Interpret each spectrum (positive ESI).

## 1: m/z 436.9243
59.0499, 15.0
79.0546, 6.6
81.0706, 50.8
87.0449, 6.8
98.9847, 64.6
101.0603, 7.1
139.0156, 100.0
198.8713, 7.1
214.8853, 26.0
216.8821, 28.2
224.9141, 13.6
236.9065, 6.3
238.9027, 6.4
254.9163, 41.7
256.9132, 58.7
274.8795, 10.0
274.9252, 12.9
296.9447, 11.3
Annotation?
Likely inorganic or metal-containing ion. (p = 0.80). Retention 586 s.

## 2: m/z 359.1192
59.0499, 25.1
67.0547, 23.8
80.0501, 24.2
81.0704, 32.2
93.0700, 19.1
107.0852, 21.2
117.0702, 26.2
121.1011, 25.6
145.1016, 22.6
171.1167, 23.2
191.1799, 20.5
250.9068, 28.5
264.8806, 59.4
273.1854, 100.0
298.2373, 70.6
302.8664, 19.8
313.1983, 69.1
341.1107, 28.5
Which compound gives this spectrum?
Precursor loses H2O to 341.1107. By mass alone: 145.1016 C11H13+, 121.1011 C9H13+, 117.0702 C9H9+, 93.0700 C7H9+, 81.0704 C6H9+, 80.0501 C5H6N+, 67.0547 C5H7+. Retention 633 s.

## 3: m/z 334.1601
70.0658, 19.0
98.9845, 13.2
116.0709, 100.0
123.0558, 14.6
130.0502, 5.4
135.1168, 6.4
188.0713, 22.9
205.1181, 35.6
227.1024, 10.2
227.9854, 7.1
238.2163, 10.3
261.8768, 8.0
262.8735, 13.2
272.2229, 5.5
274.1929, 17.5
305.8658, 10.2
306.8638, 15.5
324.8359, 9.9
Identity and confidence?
Peaks explained: 205.1181 C8H17N2O4+, 188.0713 C11H10NO2+, 116.0709 C5H10NO2+, 70.0658 C4H8N+. Best ion formula, uncertain: C13H24N3O7+. (p = 0.64). Retention 480 s.

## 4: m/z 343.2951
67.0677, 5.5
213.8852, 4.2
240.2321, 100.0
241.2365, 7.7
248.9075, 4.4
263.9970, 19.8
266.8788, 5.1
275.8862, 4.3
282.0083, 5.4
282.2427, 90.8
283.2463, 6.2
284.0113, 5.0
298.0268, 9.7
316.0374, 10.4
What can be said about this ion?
Composition C19H39N2O3+; not identified further. Retention 454 s.

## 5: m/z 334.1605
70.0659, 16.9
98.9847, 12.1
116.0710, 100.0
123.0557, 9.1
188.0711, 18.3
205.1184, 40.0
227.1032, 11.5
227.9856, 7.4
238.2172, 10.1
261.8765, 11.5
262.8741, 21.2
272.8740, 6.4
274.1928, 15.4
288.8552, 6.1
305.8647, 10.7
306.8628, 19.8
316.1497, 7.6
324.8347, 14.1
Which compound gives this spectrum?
Candidate ion formulas, none certain: C13H24N3O7+, score 0.37. Precursor loses C5H7NO3 to 205.1184. By mass alone: 123.0557 C6H7N2O+, 116.0710 C5H10NO2+, 70.0659 C4H8N+. Retention 523 s.

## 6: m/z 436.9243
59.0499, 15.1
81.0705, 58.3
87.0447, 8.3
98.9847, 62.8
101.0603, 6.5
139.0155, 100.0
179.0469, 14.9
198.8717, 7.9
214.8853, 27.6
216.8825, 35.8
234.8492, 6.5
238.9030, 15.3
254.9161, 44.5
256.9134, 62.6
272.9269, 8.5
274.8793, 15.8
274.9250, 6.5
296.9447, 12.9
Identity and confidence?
Likely inorganic or metal-containing ion. (p = 0.80). Retention 551 s.

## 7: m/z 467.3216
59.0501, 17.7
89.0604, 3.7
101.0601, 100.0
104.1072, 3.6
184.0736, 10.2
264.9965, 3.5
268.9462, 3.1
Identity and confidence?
Fragment formulas: 101.0601 C5H9O2+, 59.0501 C3H7O+. Best ion formula, uncertain: C23H47O9+. (p = 0.52). Retention 683 s.
Possible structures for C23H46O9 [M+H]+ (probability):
CC(=O)OC(C)COC(C)COC(C)COC(C)COC(C)COC(C)COC(C)CO (in silico), p=0.11
other, p=0.89

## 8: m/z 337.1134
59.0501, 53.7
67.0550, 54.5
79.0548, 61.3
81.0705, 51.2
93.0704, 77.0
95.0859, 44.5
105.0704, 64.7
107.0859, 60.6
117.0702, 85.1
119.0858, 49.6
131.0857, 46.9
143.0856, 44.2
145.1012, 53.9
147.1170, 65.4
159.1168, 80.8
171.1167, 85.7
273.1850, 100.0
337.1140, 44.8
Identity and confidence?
By mass alone: 119.0858 C9H11+, 117.0702 C9H9+, 107.0859 C8H11+, 105.0704 C8H9+, 93.0704 C7H9+, 81.0705 C6H9+, 79.0548 C6H7+, 67.0550 C5H7+. Retention 636 s.

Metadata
Sample origin: Bathymodiolus childressi
Acquired on: Q Exactive
Preparation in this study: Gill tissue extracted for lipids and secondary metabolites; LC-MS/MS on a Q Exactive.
Sample: material: gill tissue
Project: Bathymodiolus comp
Repository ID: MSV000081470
